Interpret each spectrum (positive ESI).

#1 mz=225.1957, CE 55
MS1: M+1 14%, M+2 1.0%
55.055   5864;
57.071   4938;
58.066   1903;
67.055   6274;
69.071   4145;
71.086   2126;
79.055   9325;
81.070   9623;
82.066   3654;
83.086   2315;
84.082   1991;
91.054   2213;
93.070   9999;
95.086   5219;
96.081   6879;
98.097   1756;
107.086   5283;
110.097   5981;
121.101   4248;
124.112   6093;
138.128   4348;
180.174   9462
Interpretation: Ion formula probably C13H25N2O+. This spectrum alone may not be enough to confirm it. Elutes at 441 s.
Assigned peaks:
180.174 = C12H22N+ (CH3NO lost)
138.128 = C9H16N+ (C4H9NO lost)
124.112 = C8H14N+ (C5H11NO lost)
121.101 = C9H13+ (C4H12N2O lost)
110.097 = C7H12N+ (C6H13NO lost)
107.086 = C8H11+ (C5H14N2O lost)
98.097 = C6H12N+ (C7H13NO lost)
96.081 = C6H10N+ (C7H15NO lost)
95.086 = C7H11+ (C6H14N2O lost)
93.070 = C7H9+ (C6H16N2O lost)
91.054 = C7H7+ (C6H18N2O lost)
84.082 = C5H10N+ (C8H15NO lost)
83.086 = C6H11+ (C7H14N2O lost)
82.066 = C5H8N+ (C8H17NO lost)
81.070 = C6H9+ (C7H16N2O lost)
79.055 = C6H7+ (C7H18N2O lost)
71.086 = C5H11+ (C8H14N2O lost)
69.071 = C5H9+ (C8H16N2O lost)
67.055 = C5H7+ (C8H18N2O lost)
58.066 = C3H8N+ (C10H17NO lost)
57.071 = C4H9+ (C9H16N2O lost)
55.055 = C4H7+ (C9H18N2O lost)

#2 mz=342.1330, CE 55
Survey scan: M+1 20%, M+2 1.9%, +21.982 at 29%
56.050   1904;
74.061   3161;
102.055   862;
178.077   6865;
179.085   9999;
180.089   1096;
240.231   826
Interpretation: Tentatively Fmoc-D-allo-Thr-OH, CC(O)C(NC(=O)OCC1c2ccccc2-c2ccccc21)C(=O)O or a related isomer (C19H19NO5, [M+H]+). Elutes at 443 s.
Assigned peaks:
179.085 = C14H11+ (C5H9NO5 lost)
178.077 = C14H10+•
102.055 = C4H8NO2+
74.061 = C3H8NO+
56.050 = C3H6N+
Structure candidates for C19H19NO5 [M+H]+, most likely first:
Fmoc-D-allo-Thr-OH, CC(O)C(NC(=O)OCC1c2ccccc2-c2ccccc21)C(=O)O, p=0.44
Fmoc-N-Me-Ser-OH, CN(C(=O)OCC1c2ccccc2-c2ccccc21)C(CO)C(=O)O, p=0.11
CC(CO)(NC(=O)OCC1c2ccccc2-c2ccccc21)C(=O)O, p=0.06
O=C(NC(CCO)C(=O)O)OCC1c2ccccc2-c2ccccc21, p=0.03
none of these, p=0.36

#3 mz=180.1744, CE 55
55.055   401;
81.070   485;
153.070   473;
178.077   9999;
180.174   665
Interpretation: Ion formula C12H22N+; adduct and structure open. The spectrum may be mixed. Elutes at 444 s.

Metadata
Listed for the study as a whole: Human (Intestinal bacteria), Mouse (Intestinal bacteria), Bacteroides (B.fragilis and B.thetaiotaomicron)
Mass spectrometer: Thermo Q-Exactive HF
Study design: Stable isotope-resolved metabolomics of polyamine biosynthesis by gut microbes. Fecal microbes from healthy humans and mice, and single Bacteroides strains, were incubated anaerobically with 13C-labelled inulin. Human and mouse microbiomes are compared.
Method: Fmoc-derivatization-LC-HRMS
Treatment: 13C-labelled inulin tracer
Time: 24 h
Material: microbial cells
This injection: sample source: mouse feces
Study: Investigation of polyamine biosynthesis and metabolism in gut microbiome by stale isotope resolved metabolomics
